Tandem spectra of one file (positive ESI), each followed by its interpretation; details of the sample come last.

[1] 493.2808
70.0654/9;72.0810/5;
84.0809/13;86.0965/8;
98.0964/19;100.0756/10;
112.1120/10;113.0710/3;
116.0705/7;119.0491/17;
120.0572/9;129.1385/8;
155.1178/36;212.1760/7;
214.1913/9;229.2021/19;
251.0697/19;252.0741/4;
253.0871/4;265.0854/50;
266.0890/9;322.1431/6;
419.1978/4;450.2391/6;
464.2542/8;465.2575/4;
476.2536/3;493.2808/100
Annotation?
Tentatively O=C1C2c3cc(ccc3OC2c2ccc(O)cc2)C2CC(O)=NCCCN1CCCCNCCCN2 or a related isomer (C28H36N4O4, [M+H]+). Retention time: 2.3 min.
Peak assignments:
493.2808: precursor
476.2536: C28H34N3O4+ (loss of NH3)
464.2542: C27H34N3O4+ (loss of CH3N)
450.2391: C26H32N3O4+ (loss of C2H5N)
419.1978: C25H27N2O4+ (loss of C3H10N2)
322.1431: C20H20NO3+
265.0854: C17H13O3+
253.0871: C16H13O3+
251.0697: C16H11O3+
229.2021: C11H25N4O+
214.1913: C11H24N3O+
212.1760: C11H22N3O+
155.1178: C8H15N2O+
129.1385: C7H17N2+
120.0572: C8H8O+•
119.0491: C8H7O+
116.0705: C5H10NO2+
113.0710: C5H9N2O+
112.1120: C7H14N+
100.0756: C5H10NO+
98.0964: C6H12N+
86.0965: C5H12N+
84.0809: C5H10N+
72.0810: C4H10N+
70.0654: C4H8N+
Ranked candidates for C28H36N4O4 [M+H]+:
O=C1C2c3cc(ccc3OC2c2ccc(O)cc2)C2CC(O)=NCCCN1CCCCNCCCN2, p=35%
O=C1CC2NCCCNCCCCN(CCCN1)C(=O)C=Cc1ccc(O)c(c1)Oc1ccc2cc1, p=12%
O=C1CC2NCCCNCCCCN(CCCN1)C(=O)C1c3c(cccc32)OC1c1ccc(O)cc1, p=11%
O=C1CC2NCCCCNCCCN(CCCN1)C(=O)C1c3cc2ccc3OC1c1ccc(O)cc1, p=6%
not listed, p=36%

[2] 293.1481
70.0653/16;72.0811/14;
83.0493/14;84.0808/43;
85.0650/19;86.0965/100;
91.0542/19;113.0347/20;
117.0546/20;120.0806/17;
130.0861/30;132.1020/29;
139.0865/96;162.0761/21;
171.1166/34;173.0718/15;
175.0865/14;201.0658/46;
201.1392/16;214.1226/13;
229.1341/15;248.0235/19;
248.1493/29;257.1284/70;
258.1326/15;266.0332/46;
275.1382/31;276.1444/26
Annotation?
C15H21N2O4+; most likely C15H20N2O4 as [M+H]+. No structure assigned. Retention time: 2.0 min.
Peak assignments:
275.1382: C15H19N2O3+ (loss of H2O)
257.1284: C15H17N2O2+ (loss of 2 H2O)
229.1341: C14H17N2O+ (loss of CH2O2 + H2O)
214.1226: C14H16NO+ (loss of CH5NO3)
201.1392: C13H17N2+ (loss of C2H4O4)
175.0865: C10H11N2O+
173.0718: C10H9N2O+
171.1166: C13H15+
162.0761: C6H12NO4+
139.0865: C7H11N2O+
132.1020: C6H14NO2+
130.0861: C6H12NO2+
120.0806: C8H10N+
117.0546: C5H9O3+
113.0347: C4H5N2O2+
91.0542: C7H7+
86.0965: C5H12N+
85.0650: C5H9O+
84.0808: C5H10N+
83.0493: C5H7O+
72.0811: C4H10N+
70.0653: C4H8N+

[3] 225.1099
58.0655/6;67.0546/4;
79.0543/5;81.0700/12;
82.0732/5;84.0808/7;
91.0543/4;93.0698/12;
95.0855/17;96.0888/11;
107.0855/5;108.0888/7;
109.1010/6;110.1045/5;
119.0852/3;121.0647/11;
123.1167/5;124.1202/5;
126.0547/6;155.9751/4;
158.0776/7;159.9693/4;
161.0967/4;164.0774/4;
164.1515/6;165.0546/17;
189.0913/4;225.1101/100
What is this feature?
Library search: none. No formula scored well. By mass alone: 123.1167 C9H15+, 119.0852 C9H11+, 109.1010 C8H13+, 95.0855 C7H11+, 84.0808 C5H10N+, 81.0700 C6H9+, 67.0546 C5H7+, 58.0655 C3H8N+. Retention time: 2.2 min.

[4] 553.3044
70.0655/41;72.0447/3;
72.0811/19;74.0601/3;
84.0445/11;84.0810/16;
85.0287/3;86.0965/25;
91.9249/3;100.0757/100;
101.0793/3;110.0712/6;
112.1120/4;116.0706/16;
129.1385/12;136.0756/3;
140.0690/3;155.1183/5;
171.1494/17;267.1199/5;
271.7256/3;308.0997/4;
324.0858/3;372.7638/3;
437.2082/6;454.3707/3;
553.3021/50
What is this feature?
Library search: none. Tentative formulas, best first: C27H45N4O6S+ 0.10. By mass alone: 171.1494 C9H19N2O+, 155.1183 C8H15N2O+, 129.1385 C7H17N2+, 116.0706 C5H10NO2+, 110.0712 C5H8N3+, 100.0757 C5H10NO+, 86.0965 C5H12N+, 84.0810 C5H10N+, 84.0445 C4H6NO+, 72.0811 C4H10N+, 70.0655 C4H8N+. Retention time: 2.3 min.

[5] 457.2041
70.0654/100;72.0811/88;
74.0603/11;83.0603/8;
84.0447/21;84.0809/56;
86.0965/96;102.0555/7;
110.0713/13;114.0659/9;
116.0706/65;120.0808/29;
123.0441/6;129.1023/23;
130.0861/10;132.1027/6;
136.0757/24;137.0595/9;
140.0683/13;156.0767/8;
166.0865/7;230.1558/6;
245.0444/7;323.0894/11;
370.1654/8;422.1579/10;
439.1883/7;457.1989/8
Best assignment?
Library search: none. Tentative formulas, best first: C18H29N6O8+ 0.12. By mass alone: 156.0767 C6H10N3O2+, 136.0757 C8H10NO+, 132.1027 C6H14NO2+, 129.1023 C6H13N2O+, 123.0441 C7H7O2+, 120.0808 C8H10N+, 116.0706 C5H10NO2+, 114.0659 C4H8N3O+, 110.0713 C5H8N3+, 102.0555 C4H8NO2+, 86.0965 C5H12N+, 84.0809 C5H10N+, 84.0447 C4H6NO+, 83.0603 C4H7N2+, 74.0603 C3H8NO+, 72.0811 C4H10N+, 70.0654 C4H8N+. Retention time: 2.2 min.

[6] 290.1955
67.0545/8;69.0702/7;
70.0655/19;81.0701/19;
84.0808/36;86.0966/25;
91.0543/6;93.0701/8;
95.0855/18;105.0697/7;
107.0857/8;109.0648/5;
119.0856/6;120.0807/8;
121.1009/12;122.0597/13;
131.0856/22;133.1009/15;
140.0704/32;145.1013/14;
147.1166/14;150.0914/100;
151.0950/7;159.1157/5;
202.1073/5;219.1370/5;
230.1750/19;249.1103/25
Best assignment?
C14H28NO5+; most likely C14H27NO5 as [M+H]+. No structure assigned. A better scan would help confirm this. Retention time: 2.3 min.
Peak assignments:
230.1750: C12H24NO3+ (loss of C2H4O2)
219.1370: C14H19O2+ (loss of H9NO3)
202.1073: C9H16NO4+ (loss of C5H12O)
150.0914: C9H12NO+
147.1166: C11H15+
145.1013: C11H13+
140.0704: C7H10NO2+
133.1009: C10H13+
131.0856: C10H11+
122.0597: C7H8NO+
120.0807: C8H10N+
119.0856: C9H11+
109.0648: C7H9O+
107.0857: C8H11+
105.0697: C8H9+
95.0855: C7H11+
93.0701: C7H9+
91.0543: C7H7+
86.0966: C5H12N+
84.0808: C5H10N+
81.0701: C6H9+
70.0655: C4H8N+
69.0702: C5H9+
67.0545: C5H7+

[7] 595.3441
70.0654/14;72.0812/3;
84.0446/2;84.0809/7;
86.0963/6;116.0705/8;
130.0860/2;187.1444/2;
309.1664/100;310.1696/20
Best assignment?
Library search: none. No formula scored well. By mass alone: 116.0705 C5H10NO2+, 86.0963 C5H12N+, 84.0809 C5H10N+, 70.0654 C4H8N+. Retention time: 2.0 min.

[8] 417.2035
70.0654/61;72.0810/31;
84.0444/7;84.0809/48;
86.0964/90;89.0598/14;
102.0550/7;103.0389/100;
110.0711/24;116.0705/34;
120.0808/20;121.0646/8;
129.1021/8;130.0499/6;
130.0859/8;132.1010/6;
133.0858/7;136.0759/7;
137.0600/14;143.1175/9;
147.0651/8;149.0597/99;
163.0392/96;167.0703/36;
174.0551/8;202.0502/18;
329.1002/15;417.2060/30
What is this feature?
C22H29N2O6+; most likely C22H28N2O6 as [M+H]+. No structure assigned. A better scan would help confirm this. Retention time: 2.1 min.
Peak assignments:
417.2060: precursor
329.1002: C18H17O6+ (loss of C4H12N2)
202.0502: C11H8NO3+
174.0551: C10H8NO2+
167.0703: C9H11O3+
163.0392: C9H7O3+
149.0597: C9H9O2+
147.0651: C6H11O4+
143.1175: C7H15N2O+
137.0600: C8H9O2+
136.0759: C8H10NO+
132.1010: C6H14NO2+
130.0859: C6H12NO2+
130.0499: C5H8NO3+
129.1021: C6H13N2O+
121.0646: C8H9O+
120.0808: C8H10N+
116.0705: C5H10NO2+
103.0389: C4H7O3+
102.0550: C4H8NO2+
86.0964: C5H12N+
84.0809: C5H10N+
84.0444: C4H6NO+
72.0810: C4H10N+
70.0654: C4H8N+
Ranked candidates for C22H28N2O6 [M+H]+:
O=C(CCc1ccc(O)c(O)c1)NCCCCNC(=O)CCc1ccc(O)c(O)c1 (in silico), p=14%
O=C(CCc1ccc(O)cc1O)NCCCCNC(=O)CCc1ccc(O)cc1O, p=3%
not listed, p=83%

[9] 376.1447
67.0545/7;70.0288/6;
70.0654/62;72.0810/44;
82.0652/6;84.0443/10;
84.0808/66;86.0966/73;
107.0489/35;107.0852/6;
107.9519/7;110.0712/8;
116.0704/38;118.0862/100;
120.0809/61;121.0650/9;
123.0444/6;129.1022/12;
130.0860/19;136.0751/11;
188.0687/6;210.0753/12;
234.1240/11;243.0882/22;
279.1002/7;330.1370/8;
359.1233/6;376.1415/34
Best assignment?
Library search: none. Tentative formulas, best first: C17H22N5O3S+ 0.11. By mass alone: 129.1022 C6H13N2O+, 123.0444 C7H7O2+, 121.0650 C8H9O+, 120.0809 C8H10N+, 118.0862 C5H12NO2+, 116.0704 C5H10NO2+, 110.0712 C5H8N3+, 107.0852 C8H11+, 86.0966 C5H12N+, 84.0808 C5H10N+, 84.0443 C4H6NO+, 82.0652 C5H8N+, 72.0810 C4H10N+, 70.0654 C4H8N+, 70.0288 C3H4NO+, 67.0545 C5H7+. Retention time: 2.2 min.

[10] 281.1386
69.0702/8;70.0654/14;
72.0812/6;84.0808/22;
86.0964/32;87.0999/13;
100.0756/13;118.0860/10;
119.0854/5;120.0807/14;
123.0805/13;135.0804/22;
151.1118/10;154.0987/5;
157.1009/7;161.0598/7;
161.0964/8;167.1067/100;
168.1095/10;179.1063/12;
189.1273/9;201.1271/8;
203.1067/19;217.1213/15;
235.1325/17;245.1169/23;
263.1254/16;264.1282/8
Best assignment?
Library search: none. No formula scored well. Precursor loses 2 H2O to 245.1169, CH2O2 to 235.1325, C6H10O4 to 135.0804. By mass alone: 157.1009 C12H13+, 151.1118 C10H15O+, 135.0804 C9H11O+, 123.0805 C8H11O+, 120.0807 C8H10N+, 118.0860 C5H12NO2+, 86.0964 C5H12N+, 84.0808 C5H10N+, 72.0812 C4H10N+, 70.0654 C4H8N+, 69.0702 C5H9+. Retention time: 2.1 min.

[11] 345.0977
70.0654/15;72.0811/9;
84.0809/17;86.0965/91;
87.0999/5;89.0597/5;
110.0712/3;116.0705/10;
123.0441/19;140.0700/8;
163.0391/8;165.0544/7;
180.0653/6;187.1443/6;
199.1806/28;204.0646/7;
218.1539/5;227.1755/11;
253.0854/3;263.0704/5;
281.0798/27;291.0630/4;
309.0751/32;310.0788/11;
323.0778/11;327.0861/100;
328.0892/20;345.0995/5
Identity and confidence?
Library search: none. No formula scored well. Precursor loses H2O to 327.0861. By mass alone: 123.0441 C7H7O2+, 116.0705 C5H10NO2+, 89.0597 C4H9O2+, 86.0965 C5H12N+, 84.0809 C5H10N+, 72.0811 C4H10N+, 70.0654 C4H8N+. Retention time: 2.3 min.

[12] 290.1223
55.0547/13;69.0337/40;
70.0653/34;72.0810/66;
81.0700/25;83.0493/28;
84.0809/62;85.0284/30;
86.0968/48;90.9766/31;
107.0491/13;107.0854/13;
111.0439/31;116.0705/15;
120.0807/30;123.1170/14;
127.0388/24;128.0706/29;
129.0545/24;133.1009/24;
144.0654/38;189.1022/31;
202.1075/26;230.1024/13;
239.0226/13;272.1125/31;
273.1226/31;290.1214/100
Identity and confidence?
Tentative composition C12H20NO7+. Retention time: 2.1 min.
Peak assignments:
290.1214: precursor
272.1125: C12H18NO6+ (loss of H2O)
230.1024: C10H16NO5+ (loss of C2H4O2)
202.1075: C9H16NO4+ (loss of C3H4O3)
144.0654: C6H10NO3+
133.1009: C10H13+
129.0545: C6H9O3+
128.0706: C6H10NO2+
127.0388: C6H7O3+
123.1170: C9H15+
120.0807: C8H10N+
116.0705: C5H10NO2+
111.0439: C6H7O2+
107.0854: C8H11+
107.0491: C7H7O+
86.0968: C5H12N+
85.0284: C4H5O2+
84.0809: C5H10N+
83.0493: C5H7O+
81.0700: C6H9+
72.0810: C4H10N+
70.0653: C4H8N+
69.0337: C4H5O+
55.0547: C4H7+

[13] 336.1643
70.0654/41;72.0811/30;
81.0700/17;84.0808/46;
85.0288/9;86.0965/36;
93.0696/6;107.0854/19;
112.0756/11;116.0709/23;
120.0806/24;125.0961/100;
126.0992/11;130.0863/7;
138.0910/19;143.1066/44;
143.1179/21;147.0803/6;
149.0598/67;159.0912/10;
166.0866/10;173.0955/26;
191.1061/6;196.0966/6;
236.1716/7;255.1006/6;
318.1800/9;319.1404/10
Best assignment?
Tentative composition C14H26NO8+. Another ion of the same compound would help confirm this. Retention time: 2.2 min.
Peak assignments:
319.1404: C14H23O8+ (loss of NH3)
191.1061: C12H15O2+
173.0955: C12H13O+
166.0866: C9H12NO2+
149.0598: C9H9O2+
147.0803: C10H11O+
143.1066: C8H15O2+
138.0910: C8H12NO+
130.0863: C6H12NO2+
125.0961: C8H13O+
120.0806: C8H10N+
116.0709: C5H10NO2+
112.0756: C6H10NO+
107.0854: C8H11+
93.0696: C7H9+
86.0965: C5H12N+
85.0288: C4H5O2+
84.0808: C5H10N+
81.0700: C6H9+
72.0811: C4H10N+
70.0654: C4H8N+

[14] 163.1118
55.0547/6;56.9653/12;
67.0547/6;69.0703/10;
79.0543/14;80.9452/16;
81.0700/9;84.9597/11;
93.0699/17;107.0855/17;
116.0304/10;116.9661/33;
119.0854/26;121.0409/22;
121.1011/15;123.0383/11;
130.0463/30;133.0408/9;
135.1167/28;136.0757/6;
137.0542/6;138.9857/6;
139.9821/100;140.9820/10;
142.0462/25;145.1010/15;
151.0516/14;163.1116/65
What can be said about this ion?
Tentative composition C11H15O+. Much of the strong signal is not assigned to this ion. Retention time: 2.3 min.

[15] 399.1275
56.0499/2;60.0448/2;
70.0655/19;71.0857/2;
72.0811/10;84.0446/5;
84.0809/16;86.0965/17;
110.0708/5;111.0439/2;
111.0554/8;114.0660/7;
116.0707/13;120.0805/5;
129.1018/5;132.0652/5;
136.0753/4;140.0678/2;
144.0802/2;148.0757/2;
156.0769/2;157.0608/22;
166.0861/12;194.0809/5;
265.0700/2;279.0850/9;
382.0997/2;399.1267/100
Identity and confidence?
[M+Na]+ of C17H20N4O6, probably Riboflavin, Cc1cc2nc3c(=O)[nH]c(=O)nc-3n(CC(O)C(O)C(O)CO)c2cc1C. A better scan would help confirm this. Retention time: 2.1 min.
Peak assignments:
399.1267: precursor
382.0997: C17H17N3NaO6+ (loss of NH3)
194.0809: C10H12NO3+
166.0861: C9H12NO2+
157.0608: C6H9N2O3+
156.0769: C6H10N3O2+
148.0757: C9H10NO+
144.0802: C10H10N+
140.0678: C5H11NNaO2+
136.0753: C8H10NO+
132.0652: C5H10NO3+
129.1018: C6H13N2O+
120.0805: C8H10N+
116.0707: C5H10NO2+
114.0660: C4H8N3O+
111.0554: C5H7N2O+
111.0439: C6H7O2+
110.0708: C5H8N3+
86.0965: C5H12N+
84.0809: C5H10N+
84.0446: C4H6NO+
72.0811: C4H10N+
71.0857: C5H11+
70.0655: C4H8N+
60.0448: C2H6NO+
56.0499: C3H6N+
Ranked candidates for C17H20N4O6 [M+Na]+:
Riboflavin, Cc1cc2nc3c(=O)[nH]c(=O)nc-3n(CC(O)C(O)C(O)CO)c2cc1C, p=76%
not listed, p=24%

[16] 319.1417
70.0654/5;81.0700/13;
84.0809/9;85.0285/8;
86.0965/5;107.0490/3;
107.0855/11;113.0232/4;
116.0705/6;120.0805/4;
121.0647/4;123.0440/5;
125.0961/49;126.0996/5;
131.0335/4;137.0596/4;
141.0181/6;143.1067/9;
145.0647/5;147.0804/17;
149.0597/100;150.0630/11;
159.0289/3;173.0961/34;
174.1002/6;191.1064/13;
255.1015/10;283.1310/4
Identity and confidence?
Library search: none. No formula scored well. By mass alone: 143.1067 C8H15O2+, 125.0961 C8H13O+, 123.0440 C7H7O2+, 116.0705 C5H10NO2+, 107.0855 C8H11+, 86.0965 C5H12N+, 85.0285 C4H5O2+, 84.0809 C5H10N+, 81.0700 C6H9+. Retention time: 2.2 min.

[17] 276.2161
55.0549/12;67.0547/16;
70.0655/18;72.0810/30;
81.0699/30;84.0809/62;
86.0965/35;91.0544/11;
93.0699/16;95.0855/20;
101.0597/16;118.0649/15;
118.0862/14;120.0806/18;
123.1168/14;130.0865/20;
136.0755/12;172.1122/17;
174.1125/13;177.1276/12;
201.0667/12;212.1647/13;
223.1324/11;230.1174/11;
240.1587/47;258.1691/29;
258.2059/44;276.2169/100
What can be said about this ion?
C14H30NO4+; most likely C14H29NO4 as [M+H]+. No structure assigned. Retention time: 2.3 min.
Peak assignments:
276.2169: precursor
258.2059: C14H28NO3+ (loss of H2O)
212.1647: C12H22NO2+ (loss of C2H8O2)
177.1276: C12H17O+ (loss of C2H13NO3)
174.1125: C8H16NO3+
136.0755: C8H10NO+
130.0865: C6H12NO2+
123.1168: C9H15+
120.0806: C8H10N+
118.0862: C5H12NO2+
118.0649: C8H8N+
101.0597: C5H9O2+
95.0855: C7H11+
93.0699: C7H9+
91.0544: C7H7+
86.0965: C5H12N+
84.0809: C5H10N+
81.0699: C6H9+
72.0810: C4H10N+
70.0655: C4H8N+
67.0547: C5H7+
55.0549: C4H7+

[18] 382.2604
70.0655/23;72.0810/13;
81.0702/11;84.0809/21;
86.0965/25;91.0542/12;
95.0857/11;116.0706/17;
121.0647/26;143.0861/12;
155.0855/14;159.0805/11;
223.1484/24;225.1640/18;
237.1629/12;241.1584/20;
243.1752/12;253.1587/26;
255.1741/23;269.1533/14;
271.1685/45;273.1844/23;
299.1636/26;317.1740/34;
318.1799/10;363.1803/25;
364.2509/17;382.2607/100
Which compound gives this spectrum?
Tentative composition C21H36NO5+. A better scan would help confirm this. Retention time: 2.3 min.
Peak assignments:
382.2607: precursor
273.1844: C18H25O2+
271.1685: C18H23O2+
269.1533: C18H21O2+
255.1741: C18H23O+
253.1587: C18H21O+
237.1629: C18H21+
159.0805: C11H11O+
155.0855: C12H11+
143.0861: C11H11+
121.0647: C8H9O+
116.0706: C5H10NO2+
95.0857: C7H11+
91.0542: C7H7+
86.0965: C5H12N+
84.0809: C5H10N+
81.0702: C6H9+
72.0810: C4H10N+
70.0655: C4H8N+

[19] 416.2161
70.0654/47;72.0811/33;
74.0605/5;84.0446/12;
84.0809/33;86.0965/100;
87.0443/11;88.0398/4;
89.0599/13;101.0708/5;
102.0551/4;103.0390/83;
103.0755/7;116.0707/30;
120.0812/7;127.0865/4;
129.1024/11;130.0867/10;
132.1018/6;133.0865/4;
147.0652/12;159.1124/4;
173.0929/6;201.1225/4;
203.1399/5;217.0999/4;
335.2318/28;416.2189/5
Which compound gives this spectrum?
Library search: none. No formula scored well. By mass alone: 130.0867 C6H12NO2+, 129.1024 C6H13N2O+, 120.0812 C8H10N+, 116.0707 C5H10NO2+, 103.0755 C5H11O2+, 103.0390 C4H7O3+, 89.0599 C4H9O2+, 87.0443 C4H7O2+, 86.0965 C5H12N+, 84.0809 C5H10N+, 84.0446 C4H6NO+, 74.0605 C3H8NO+, 72.0811 C4H10N+, 70.0654 C4H8N+. Retention time: 2.1 min.

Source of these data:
Source: Mus musculus
Acquired on: Q Exactive
Study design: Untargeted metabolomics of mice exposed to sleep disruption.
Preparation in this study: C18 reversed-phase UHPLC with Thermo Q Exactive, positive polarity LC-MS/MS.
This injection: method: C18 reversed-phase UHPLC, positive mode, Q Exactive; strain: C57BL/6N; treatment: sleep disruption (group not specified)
Study: ONR MouseStudy
